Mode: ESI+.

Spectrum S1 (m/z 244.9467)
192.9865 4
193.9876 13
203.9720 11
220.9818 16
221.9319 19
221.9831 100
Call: Likely inorganic or metal-containing ion. tR 0.6 min.

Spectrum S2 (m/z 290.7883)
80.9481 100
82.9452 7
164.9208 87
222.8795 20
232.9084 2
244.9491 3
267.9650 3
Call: Likely inorganic or metal-containing ion. tR 0.7 min.

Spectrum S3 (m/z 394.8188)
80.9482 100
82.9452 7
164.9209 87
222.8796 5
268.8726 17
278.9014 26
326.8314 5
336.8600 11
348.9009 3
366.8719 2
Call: Likely inorganic or metal-containing ion. tR 0.7 min.

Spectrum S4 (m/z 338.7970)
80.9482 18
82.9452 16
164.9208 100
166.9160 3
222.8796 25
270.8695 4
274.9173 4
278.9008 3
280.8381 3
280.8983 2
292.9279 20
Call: Likely inorganic or metal-containing ion. tR 0.7 min.

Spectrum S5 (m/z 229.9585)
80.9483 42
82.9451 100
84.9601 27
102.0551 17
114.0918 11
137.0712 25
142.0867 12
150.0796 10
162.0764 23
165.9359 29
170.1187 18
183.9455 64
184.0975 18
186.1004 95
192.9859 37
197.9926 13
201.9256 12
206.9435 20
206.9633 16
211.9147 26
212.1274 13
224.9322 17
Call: Likely inorganic or metal-containing ion. A better scan would help confirm this. tR 0.8 min.

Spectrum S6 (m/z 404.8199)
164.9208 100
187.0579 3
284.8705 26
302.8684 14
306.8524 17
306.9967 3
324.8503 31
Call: Likely inorganic or metal-containing ion. tR 0.9 min.

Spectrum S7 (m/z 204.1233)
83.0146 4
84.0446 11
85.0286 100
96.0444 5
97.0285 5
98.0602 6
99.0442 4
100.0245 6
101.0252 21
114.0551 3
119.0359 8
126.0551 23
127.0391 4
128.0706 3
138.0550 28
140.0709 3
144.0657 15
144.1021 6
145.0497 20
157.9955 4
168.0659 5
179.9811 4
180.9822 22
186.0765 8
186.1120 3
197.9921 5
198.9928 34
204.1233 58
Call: Ion formula C9H18NO4+; adduct and structure open. A better scan would help confirm this. tR 0.9 min.
Assigned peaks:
84.0446 = C4H6NO+ loss of C5H12O3
85.0286 = C4H5O2+ loss of C5H13NO2
96.0444 = C5H6NO+ loss of C4H12O3
97.0285 = C5H5O2+ loss of C4H13NO2
98.0602 = C5H8NO+ loss of C4H10O3
99.0442 = C5H7O2+ loss of C4H11NO2
126.0551 = C6H8NO2+ loss of C3H10O2
138.0550 = C7H8NO2+ loss of C2H10O2
144.0657 = C6H10NO3+ loss of C3H8O
144.1021 = C7H14NO2+ loss of C2H4O2
145.0497 = C6H9O4+ loss of C3H9N
204.1233 = precursor

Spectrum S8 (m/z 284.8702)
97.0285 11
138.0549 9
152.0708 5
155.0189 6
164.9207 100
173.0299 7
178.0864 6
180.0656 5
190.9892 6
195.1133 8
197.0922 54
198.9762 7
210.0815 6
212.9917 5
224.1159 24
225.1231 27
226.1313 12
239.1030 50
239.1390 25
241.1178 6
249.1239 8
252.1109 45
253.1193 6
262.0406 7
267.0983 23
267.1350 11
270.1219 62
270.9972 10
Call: Unassigned. tR 0.9 min.

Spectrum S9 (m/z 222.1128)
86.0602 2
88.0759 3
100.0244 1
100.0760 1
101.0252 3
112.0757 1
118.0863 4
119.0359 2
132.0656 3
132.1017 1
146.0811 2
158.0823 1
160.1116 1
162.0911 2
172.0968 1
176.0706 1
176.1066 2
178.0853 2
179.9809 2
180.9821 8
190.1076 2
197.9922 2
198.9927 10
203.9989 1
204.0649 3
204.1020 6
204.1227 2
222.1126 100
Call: Ion formula C12H16NO3+; adduct and structure open. A better scan would help confirm this. tR 0.9 min.
Assigned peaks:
86.0602 = C4H8NO+ loss of C8H8O2
88.0759 = C4H10NO+ loss of C8H6O2
100.0760 = C5H10NO+ loss of C7H6O2
112.0757 = C6H10NO+ loss of C6H6O2
118.0863 = C5H12NO2+ loss of C7H4O
119.0359 = C7H5NO+•
132.0656 = C5H10NO3+ loss of C7H6
146.0811 = C6H12NO3+ loss of C6H4
158.0823 = C7H12NO3+ loss of C5H4
160.1116 = C11H14N+ loss of CH2O3
162.0911 = C10H12NO+ loss of C2H4O2
172.0968 = C8H14NO3+ loss of C4H2
176.0706 = C10H10NO2+ loss of C2H6O
176.1066 = C11H14NO+ loss of CH2O2
204.1020 = C12H14NO2+ loss of H2O
222.1126 = precursor

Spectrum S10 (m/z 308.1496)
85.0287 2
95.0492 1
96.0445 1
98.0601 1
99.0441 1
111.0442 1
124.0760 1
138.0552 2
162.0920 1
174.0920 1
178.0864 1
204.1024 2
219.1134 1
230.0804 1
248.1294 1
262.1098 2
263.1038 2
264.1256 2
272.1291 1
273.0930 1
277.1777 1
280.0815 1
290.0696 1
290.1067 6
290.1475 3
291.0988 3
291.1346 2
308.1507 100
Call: Tentative composition C16H22NO5+. The call may need more than this one scan. tR 1.1 min.

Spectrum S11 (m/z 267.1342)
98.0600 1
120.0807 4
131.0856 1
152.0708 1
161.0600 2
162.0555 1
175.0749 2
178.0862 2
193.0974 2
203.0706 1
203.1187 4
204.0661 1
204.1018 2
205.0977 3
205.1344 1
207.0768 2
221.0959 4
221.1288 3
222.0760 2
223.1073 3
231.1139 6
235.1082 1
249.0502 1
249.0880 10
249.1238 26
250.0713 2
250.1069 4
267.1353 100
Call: C13H19N2O4+; most likely C13H18N2O4 as [M+H]+. No structure assigned. tR 1.5 min.
Assigned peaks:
98.0600 = C5H8NO+ loss of C8H11NO3
120.0807 = C8H10N+ loss of C5H9NO4
131.0856 = C10H11+ loss of C3H8N2O4
152.0708 = C8H10NO2+ loss of C5H9NO2
161.0600 = C10H9O2+ loss of C3H10N2O2
162.0555 = C9H8NO2+ loss of C4H11NO2
175.0749 = C11H11O2+ loss of C2H8N2O2
178.0862 = C10H12NO2+ loss of C3H7NO2
193.0974 = C10H13N2O2+ loss of C3H6O2
203.0706 = C12H11O3+ loss of CH8N2O
203.1187 = C12H15N2O+ loss of CH2O2 + H2O
204.0661 = C11H10NO3+ loss of C2H9NO
204.1018 = C12H14NO2+ loss of CH5NO2
205.0977 = C11H13N2O2+ loss of C2H6O2
205.1344 = C12H17N2O+ loss of CH2O3
207.0768 = C10H11N2O3+ loss of C3H8O
221.1288 = C12H17N2O2+ loss of CH2O2
222.0760 = C11H12NO4+ loss of C2H7N
223.1073 = C11H15N2O3+ loss of C2H4O
231.1139 = C13H15N2O2+ loss of 2 H2O
235.1082 = C12H15N2O3+ loss of CH4O
249.1238 = C13H17N2O3+ loss of H2O
250.1069 = C13H16NO4+ loss of NH3
267.1353 = precursor

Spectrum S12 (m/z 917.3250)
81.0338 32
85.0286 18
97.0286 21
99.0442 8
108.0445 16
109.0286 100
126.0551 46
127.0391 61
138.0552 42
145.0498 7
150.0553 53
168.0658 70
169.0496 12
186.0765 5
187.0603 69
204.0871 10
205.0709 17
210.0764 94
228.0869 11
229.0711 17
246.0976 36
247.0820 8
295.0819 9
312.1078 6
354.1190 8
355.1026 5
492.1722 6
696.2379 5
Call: C36H57N2O25+; most likely C36H56N2O25 as [M+H]+. No structure assigned. tR 3.0 min.
Assigned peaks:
81.0338 = C5H5O+
85.0286 = C4H5O2+
97.0286 = C5H5O2+
99.0442 = C5H7O2+
108.0445 = C6H6NO+
109.0286 = C6H5O2+
126.0551 = C6H8NO2+
127.0391 = C6H7O3+
138.0552 = C7H8NO2+
145.0498 = C6H9O4+
150.0553 = C8H8NO2+
168.0658 = C8H10NO3+
169.0496 = C8H9O4+
186.0765 = C8H12NO4+
187.0603 = C8H11O5+
204.0871 = C8H14NO5+
205.0709 = C8H13O6+
210.0764 = C10H12NO4+
228.0869 = C10H14NO5+
229.0711 = C10H13O6+
246.0976 = C10H16NO6+
247.0820 = C10H15O7+
295.0819 = C14H15O7+
312.1078 = C14H18NO7+
354.1190 = C16H20NO8+
355.1026 = C16H19O9+
492.1722 = C20H30NO13+

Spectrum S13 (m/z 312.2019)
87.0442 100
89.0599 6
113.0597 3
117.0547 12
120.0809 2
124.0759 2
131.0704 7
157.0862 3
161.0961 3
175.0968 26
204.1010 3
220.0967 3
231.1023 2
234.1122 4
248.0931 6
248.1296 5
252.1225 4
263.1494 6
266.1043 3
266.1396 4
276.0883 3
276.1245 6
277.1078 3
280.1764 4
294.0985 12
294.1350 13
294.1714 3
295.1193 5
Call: Tentative composition C13H30NO7+. A better scan would help confirm this. tR 4.0 min.
Assigned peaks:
87.0442 = C4H7O2+
89.0599 = C4H9O2+
117.0547 = C5H9O3+ loss of C8H21NO4
131.0704 = C6H11O3+ loss of C7H19NO4
263.1494 = C12H23O6+ loss of CH7NO

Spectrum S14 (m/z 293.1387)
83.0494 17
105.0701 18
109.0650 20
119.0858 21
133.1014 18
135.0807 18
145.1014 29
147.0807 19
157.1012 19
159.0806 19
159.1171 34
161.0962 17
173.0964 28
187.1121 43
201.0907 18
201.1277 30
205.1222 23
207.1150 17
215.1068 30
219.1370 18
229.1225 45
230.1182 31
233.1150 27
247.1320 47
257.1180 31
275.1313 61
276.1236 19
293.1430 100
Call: Neutral losses: 2 H2O to 257.1180, CH2O2 + H2O to 229.1225, C5H8O4 to 161.0962, C6H10O4 to 147.0807. Small ions: 159.1171 C12H15+, 157.1012 C12H13+, 145.1014 C11H13+, 135.0807 C9H11O+, 133.1014 C10H13+, 119.0858 C9H11+, 109.0650 C7H9O+, 105.0701 C8H9+, 83.0494 C5H7O+. tR 5.2 min.

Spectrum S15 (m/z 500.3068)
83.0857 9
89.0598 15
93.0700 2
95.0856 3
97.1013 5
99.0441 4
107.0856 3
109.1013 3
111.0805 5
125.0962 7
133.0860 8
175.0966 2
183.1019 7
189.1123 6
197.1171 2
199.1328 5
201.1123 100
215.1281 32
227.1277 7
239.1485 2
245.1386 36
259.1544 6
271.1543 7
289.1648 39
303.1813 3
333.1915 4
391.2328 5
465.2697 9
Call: C22H46NO11+; most likely C22H42O11 as [M+NH4]+. No structure assigned. tR 6.0 min.
Assigned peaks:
83.0857 = C6H11+
89.0598 = C4H9O2+
97.1013 = C7H13+
99.0441 = C5H7O2+
111.0805 = C7H11O+
125.0962 = C8H13O+
133.0860 = C6H13O3+
183.1019 = C10H15O3+
189.1123 = C9H17O4+
199.1328 = C11H19O3+
201.1123 = C10H17O4+
215.1281 = C11H19O4+
227.1277 = C12H19O4+
245.1386 = C12H21O5+
259.1544 = C13H23O5+
271.1543 = C14H23O5+
391.2328 = C19H35O8+ loss of C3H11NO3
465.2697 = C22H41O10+ loss of H2O + NH3

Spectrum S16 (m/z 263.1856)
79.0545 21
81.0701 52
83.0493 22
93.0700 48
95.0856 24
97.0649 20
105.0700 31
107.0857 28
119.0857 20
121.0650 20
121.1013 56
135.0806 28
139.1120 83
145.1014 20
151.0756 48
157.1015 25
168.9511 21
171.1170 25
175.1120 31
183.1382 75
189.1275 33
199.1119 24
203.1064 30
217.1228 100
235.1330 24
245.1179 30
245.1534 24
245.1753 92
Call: C13H27O5+; most likely C13H26O5 as [M+H]+. No structure assigned. tR 6.3 min.
Assigned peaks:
79.0545 = C6H7+ loss of C7H20O5
81.0701 = C6H9+ loss of C7H18O5
83.0493 = C5H7O+ loss of C8H20O4
93.0700 = C7H9+ loss of C6H18O5
95.0856 = C7H11+ loss of C6H16O5
97.0649 = C6H9O+ loss of C7H18O4
105.0700 = C8H9+ loss of C5H18O5
107.0857 = C8H11+ loss of C5H16O5
119.0857 = C9H11+ loss of C4H16O5
121.0650 = C8H9O+ loss of C5H18O4
121.1013 = C9H13+ loss of C4H14O5
135.0806 = C9H11O+ loss of C4H16O4
139.1120 = C9H15O+ loss of C4H12O4
145.1014 = C11H13+ loss of C2H14O5
175.1120 = C12H15O+ loss of CH12O4
183.1382 = C11H19O2+ loss of C2H8O3
245.1753 = C13H25O4+ loss of H2O
Ranked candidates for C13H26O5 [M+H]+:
O=C(CCCCCCCCO)OCCOCCO (in silico) (0.13)
something else (0.87)

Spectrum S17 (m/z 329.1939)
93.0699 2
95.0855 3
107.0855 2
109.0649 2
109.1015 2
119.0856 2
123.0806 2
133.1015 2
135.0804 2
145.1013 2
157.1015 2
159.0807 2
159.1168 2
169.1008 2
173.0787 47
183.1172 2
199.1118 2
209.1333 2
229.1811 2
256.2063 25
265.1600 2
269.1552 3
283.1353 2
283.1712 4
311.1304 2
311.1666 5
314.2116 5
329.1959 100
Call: Small ions: 107.0855 C8H11+, 95.0855 C7H11+. tR 7.6 min.

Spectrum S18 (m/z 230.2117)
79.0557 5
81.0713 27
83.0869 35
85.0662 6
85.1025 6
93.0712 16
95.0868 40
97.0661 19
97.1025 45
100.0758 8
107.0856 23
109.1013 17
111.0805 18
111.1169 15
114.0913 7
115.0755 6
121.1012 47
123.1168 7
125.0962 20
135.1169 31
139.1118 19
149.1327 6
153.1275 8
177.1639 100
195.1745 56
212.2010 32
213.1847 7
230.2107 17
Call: C13H28NO2+; most likely C13H27NO2 as [M+H]+. No structure assigned. Likely class: Fatty Acyls. tR 7.6 min.
Assigned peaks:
100.0758 = C5H10NO+ loss of C8H18O
107.0856 = C8H11+ loss of C5H17NO2
109.1013 = C8H13+ loss of C5H15NO2
111.0805 = C7H11O+ loss of C6H17NO
111.1169 = C8H15+ loss of C5H13NO2
114.0913 = C6H12NO+ loss of C7H16O
115.0755 = C6H11O2+ loss of C7H17N
121.1012 = C9H13+ loss of C4H15NO2
123.1168 = C9H15+ loss of C4H13NO2
125.0962 = C8H13O+ loss of C5H15NO
135.1169 = C10H15+ loss of C3H13NO2
149.1327 = C11H17+ loss of C2H11NO2
153.1275 = C10H17O+ loss of C3H11NO
177.1639 = C13H21+ loss of 2 H2O + NH3
195.1745 = C13H23O+ loss of H2O + NH3
212.2010 = C13H26NO+ loss of H2O
213.1847 = C13H25O2+ loss of NH3
230.2107 = precursor
Ranked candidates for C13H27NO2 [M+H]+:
NC(=O)CCCCCCCCCCCCO (in silico) (0.07)
13-amino-tridecanoic acid, NCCCCCCCCCCCCC(=O)O (0.05)
12-aminotridecanoic acid, CC(N)CCCCCCCCCCC(=O)O (0.05)
something else (0.83)

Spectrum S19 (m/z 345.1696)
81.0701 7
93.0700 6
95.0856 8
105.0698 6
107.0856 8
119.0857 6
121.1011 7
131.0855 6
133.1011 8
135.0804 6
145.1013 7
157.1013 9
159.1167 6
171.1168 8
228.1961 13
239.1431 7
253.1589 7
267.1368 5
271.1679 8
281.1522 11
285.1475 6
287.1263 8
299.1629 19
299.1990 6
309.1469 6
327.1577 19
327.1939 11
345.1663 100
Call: Neutral losses: C2H4O2 to 285.1475. Small ions: 171.1168 C13H15+, 159.1167 C12H15+, 157.1013 C12H13+, 145.1013 C11H13+, 135.0804 C9H11O+, 133.1011 C10H13+, 131.0855 C10H11+, 121.1011 C9H13+, 119.0857 C9H11+, 107.0856 C8H11+, 105.0698 C8H9+, 95.0856 C7H11+, 93.0700 C7H9+, 81.0701 C6H9+. tR 7.6 min.

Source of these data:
Source given for the study: environmental samples
Mass spectrometer: Q Exactive
Study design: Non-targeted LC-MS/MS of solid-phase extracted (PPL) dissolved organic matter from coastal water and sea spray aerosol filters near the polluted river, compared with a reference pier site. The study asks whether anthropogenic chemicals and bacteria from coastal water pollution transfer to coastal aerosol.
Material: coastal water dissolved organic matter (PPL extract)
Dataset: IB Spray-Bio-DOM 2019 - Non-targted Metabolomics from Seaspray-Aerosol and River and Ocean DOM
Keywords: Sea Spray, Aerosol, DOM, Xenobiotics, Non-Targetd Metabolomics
